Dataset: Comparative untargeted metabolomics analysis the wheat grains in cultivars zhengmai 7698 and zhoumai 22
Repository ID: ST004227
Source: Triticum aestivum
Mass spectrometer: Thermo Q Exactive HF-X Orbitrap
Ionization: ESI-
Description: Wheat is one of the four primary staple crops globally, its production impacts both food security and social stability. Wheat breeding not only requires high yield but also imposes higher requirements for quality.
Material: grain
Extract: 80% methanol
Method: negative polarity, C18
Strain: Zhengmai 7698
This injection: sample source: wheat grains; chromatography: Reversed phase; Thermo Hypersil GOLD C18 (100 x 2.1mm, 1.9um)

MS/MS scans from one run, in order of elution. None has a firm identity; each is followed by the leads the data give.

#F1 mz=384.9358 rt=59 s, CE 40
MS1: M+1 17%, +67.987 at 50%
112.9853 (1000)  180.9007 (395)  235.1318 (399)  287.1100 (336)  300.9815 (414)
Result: Reads as inorganic or metal-containing ion. Estimated probability 0.65.

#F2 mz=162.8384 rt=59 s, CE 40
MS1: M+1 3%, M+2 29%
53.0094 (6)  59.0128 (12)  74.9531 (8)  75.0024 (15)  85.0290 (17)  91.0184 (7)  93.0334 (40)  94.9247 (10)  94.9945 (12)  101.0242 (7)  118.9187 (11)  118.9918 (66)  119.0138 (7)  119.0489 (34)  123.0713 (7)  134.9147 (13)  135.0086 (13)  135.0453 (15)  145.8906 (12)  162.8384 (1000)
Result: Formula: undetermined. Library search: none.

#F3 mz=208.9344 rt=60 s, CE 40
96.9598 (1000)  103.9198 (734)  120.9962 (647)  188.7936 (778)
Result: Reads as inorganic or metal-containing ion. Estimated probability 0.65. The spectrum may be mixed.

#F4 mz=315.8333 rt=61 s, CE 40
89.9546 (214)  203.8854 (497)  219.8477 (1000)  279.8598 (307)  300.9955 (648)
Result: Reads as inorganic or metal-containing ion. Estimated probability 0.80.

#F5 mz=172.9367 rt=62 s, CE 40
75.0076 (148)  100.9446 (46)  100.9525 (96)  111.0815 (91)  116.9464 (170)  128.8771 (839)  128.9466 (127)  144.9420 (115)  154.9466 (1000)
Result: Reads as inorganic or metal-containing ion. Estimated probability 0.80. The spectrum may be mixed.

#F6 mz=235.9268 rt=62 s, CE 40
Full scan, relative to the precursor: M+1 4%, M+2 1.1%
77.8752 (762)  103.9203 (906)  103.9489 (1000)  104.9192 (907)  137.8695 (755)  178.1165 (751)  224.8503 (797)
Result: Reads as inorganic or metal-containing ion. Estimated probability 0.65.

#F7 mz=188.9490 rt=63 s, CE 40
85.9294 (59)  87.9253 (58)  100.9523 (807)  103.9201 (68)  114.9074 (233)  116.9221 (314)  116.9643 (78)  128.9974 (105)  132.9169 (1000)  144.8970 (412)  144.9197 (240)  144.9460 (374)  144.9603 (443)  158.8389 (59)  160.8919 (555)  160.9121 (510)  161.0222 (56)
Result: Reads as inorganic or metal-containing ion. Estimated probability 0.80. The spectrum may be mixed.

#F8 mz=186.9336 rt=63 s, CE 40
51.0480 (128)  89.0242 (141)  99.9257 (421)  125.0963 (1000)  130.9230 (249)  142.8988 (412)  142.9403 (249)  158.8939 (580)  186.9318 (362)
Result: Reads as inorganic or metal-containing ion. Estimated probability 0.80. The spectrum may be mixed.
